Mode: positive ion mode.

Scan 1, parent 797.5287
mz=797.5298 int=1997 precursor
mz=626.5352 int=547
mz=625.5052 int=727
mz=604.5294 int=635
mz=603.5887 int=552
mz=603.5416 int=1712
mz=265.2514 int=558
mz=196.0026 int=831
mz=195.0012 int=9999
mz=149.1342 int=465 C11H17+
Best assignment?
Tentative composition C42H79NaO10P+. Eluted at 14.9 min.

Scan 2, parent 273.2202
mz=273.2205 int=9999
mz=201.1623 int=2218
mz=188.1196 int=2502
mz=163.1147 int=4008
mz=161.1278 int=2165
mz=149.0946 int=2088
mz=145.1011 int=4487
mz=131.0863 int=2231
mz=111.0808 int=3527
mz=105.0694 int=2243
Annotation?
Tentative composition C19H29O+. Eluted at 15.0 min.

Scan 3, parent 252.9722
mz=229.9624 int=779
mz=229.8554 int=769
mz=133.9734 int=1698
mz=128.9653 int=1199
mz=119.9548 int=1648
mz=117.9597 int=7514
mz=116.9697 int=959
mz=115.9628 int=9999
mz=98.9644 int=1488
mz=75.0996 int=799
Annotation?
Reads as inorganic or metal-containing ion. This scan alone may not settle the call. (p = 0.75). Eluted at 16.0 min.

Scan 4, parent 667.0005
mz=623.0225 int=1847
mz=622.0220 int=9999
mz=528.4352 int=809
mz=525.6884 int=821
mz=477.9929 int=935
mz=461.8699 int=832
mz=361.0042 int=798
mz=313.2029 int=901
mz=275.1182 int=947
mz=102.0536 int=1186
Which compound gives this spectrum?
By mass alone: 102.0536 C4H8NO2+. Eluted at 16.5 min.

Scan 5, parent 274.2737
mz=274.2733 int=9999 precursor
mz=257.2651 int=588
mz=256.2636 int=2983 C16H34NO+
mz=230.2481 int=1517 C14H32NO+
mz=212.2342 int=417
mz=172.0917 int=300
mz=109.0264 int=312
mz=107.0923 int=463
mz=106.0884 int=1050
mz=102.0901 int=684 C5H12NO+
Which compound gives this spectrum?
Tentative composition C16H36NO2+. (p = 0.85). Eluted at 18.0 min.
Candidates, with the chance of each: Lauryldiethanolamine, CCCCCCCCCCCCN(CCO)CCO as [M+H]+: 9%; Palmitic acid, CCCCCCCCCCCCCCCC(=O)O as [M+NH4]+: 8%; not listed: 83%

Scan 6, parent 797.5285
mz=797.5377 int=2489 precursor
mz=794.4759 int=1082
mz=625.5113 int=1926
mz=604.5325 int=866
mz=603.5317 int=2566
mz=437.1924 int=790
mz=339.2778 int=812
mz=196.0060 int=1061
mz=195.0020 int=9999 C3H9NaO6P+
mz=165.1636 int=1310 C12H21+
Identity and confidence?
Tentative composition C42H79NaO10P+. Eluted at 18.5 min.

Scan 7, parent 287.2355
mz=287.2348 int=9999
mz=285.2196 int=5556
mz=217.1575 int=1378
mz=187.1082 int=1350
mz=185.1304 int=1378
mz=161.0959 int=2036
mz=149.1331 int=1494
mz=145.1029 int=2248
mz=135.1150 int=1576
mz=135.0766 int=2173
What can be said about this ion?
The ion is C20H31O+. This scan alone may not settle the call. Eluted at 18.9 min.

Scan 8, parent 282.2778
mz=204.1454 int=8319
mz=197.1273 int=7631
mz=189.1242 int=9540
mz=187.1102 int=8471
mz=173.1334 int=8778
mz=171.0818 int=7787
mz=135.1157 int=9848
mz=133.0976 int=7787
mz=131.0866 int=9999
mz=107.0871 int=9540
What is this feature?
Tentative composition C18H36NO+. This scan alone may not settle the call. Some main peaks are unassigned, so the spectrum may be mixed. Eluted at 18.9 min.

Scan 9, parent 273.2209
mz=273.2200 int=9999 precursor
mz=258.1979 int=4101
mz=201.1647 int=3340 C15H21+
mz=163.1106 int=2350 C11H15O+
mz=162.1004 int=2685
mz=149.0963 int=2339 C10H13O+
mz=145.0995 int=3664 C11H13+
mz=133.0995 int=2326 C10H13+
mz=111.0820 int=2246 C7H11O+
mz=107.0840 int=2246 C8H11+
What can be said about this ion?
Tentative composition C19H29O+. (p = 0.85). Eluted at 19.0 min.

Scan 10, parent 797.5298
mz=626.5152 int=526
mz=625.5128 int=475
mz=604.5427 int=532
mz=603.5359 int=2275
mz=515.2782 int=589
mz=441.3061 int=564
mz=369.1620 int=482
mz=233.1213 int=577
mz=195.0021 int=9999 C3H9NaO6P+
mz=176.9892 int=938
Best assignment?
Ion C42H79NaO10P+, likely [M+Na]+ of C42H79O10P; structure open. Likely class: Glycerophospholipids. (p = 0.93). Eluted at 19.1 min.

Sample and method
MS platform: maXis
Run type: blank
Title: Cave Bacteria Metabolic Profiling
MassIVE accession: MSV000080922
